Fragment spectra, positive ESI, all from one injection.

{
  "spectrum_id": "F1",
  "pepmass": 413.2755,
  "peaks": [[70.0643, 27, "C4H8N+"], [84.0787, 11], [86.0967, 39, "C5H12N+"], [110.0716, 6, "C5H8N3+"], [116.0724, 8], [120.0807, 32, "C8H10N+"], [129.1025, 9, "C6H13N2O+"], [130.0676, 8], [132.0985, 7], [157.1323, 31], [159.0901, 10], [171.1119, 9, "C8H15N2O2+"], [173.1282, 6, "C8H17N2O2+"], [183.1509, 14], [185.1302, 16], [185.1640, 6, "C10H21N2O+"], [187.1440, 7, "C9H19N2O2+"], [206.0950, 6], [229.1541, 100, "C11H21N2O3+"], [230.1589, 11], [231.1675, 7], [284.1425, 6]]
}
Ion C20H37N4O5+, likely [M+H]+ of C20H36N4O5; structure open. Likely class: Polypeptides. This scan alone may not settle the call. Observed at 3.9 min.

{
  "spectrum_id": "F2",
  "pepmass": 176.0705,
  "peaks": [[103.0540, 11, "C8H7+ (loss of C2H3NO2)"], [130.0650, 100, "C9H8N+ (loss of CH2O2)"], [131.0674, 11]]
}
[M+H]+ of C10H9NO2; best candidate, uncertain: Indole-3-acetic acid, O=C(O)Cc1c[nH]c2ccccc12. Observed at 4.1 min.
Possible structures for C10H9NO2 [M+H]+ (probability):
0.53 Indole-3-acetic acid, O=C(O)Cc1c[nH]c2ccccc12
0.47 something else

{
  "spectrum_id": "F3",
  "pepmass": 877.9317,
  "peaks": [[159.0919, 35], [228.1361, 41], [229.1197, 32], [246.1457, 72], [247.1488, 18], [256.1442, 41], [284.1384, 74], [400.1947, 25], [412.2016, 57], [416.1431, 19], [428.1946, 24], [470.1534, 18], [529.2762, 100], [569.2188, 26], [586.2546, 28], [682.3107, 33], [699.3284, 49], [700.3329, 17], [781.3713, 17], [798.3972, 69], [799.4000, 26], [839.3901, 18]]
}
Low-mass fragments fit 159.0919 C10H11N2+. Formula: undetermined. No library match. Observed at 4.6 min.

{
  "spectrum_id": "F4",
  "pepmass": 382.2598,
  "peaks": [[67.0551, 5, "C5H7+"], [81.0734, 5], [85.0282, 17, "C4H5O2+"], [91.0538, 10, "C7H7+"], [93.0693, 6, "C7H9+"], [95.0855, 8, "C7H11+"], [109.1017, 8, "C8H13+"], [119.0844, 12], [135.1153, 6], [144.1035, 11], [161.1326, 15, "C12H17+"], [173.0449, 14, "C7H9O5+"], [232.1183, 100, "C10H18NO5+"], [233.1207, 9], [382.2617, 38, "precursor"]]
}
Ion C21H36NO5+, likely [M+H]+ of C21H35NO5; structure open. Observed at 5.3 min.

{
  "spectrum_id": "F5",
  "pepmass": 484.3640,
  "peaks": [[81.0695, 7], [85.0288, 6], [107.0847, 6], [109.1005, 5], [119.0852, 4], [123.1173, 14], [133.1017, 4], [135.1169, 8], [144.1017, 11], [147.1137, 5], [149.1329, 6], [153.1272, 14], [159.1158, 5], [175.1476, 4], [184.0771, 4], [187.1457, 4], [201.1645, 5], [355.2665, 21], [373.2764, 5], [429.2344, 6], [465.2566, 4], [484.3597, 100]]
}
Low-mass fragments fit 153.1272 C10H17O+, 149.1329 C11H17+, 135.1169 C10H15+, 133.1017 C10H13+, 123.1173 C9H15+, 119.0852 C9H11+, 109.1005 C8H13+, 85.0288 C4H5O2+, 81.0695 C6H9+. Formula: undetermined. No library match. Observed at 5.3 min.

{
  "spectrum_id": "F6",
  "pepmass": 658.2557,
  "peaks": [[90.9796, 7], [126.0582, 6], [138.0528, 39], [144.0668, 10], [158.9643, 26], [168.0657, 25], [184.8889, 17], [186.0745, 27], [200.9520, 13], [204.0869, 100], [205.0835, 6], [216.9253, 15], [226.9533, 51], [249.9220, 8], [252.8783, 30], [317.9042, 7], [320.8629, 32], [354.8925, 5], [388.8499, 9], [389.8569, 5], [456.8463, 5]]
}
Ion C26H44NO18+, likely [M+H]+ of C26H43NO18; structure open. Observed at 12.2 min.

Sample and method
Organism: Acinonyx jubatus
Instrument: maXis
Preparation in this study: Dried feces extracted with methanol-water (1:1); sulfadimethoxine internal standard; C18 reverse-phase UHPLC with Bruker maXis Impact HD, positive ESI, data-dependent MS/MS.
Material: feces
Method: C18 positive ESI maXis
Treatment: original diet (Special Beef)
Health: healthy
Data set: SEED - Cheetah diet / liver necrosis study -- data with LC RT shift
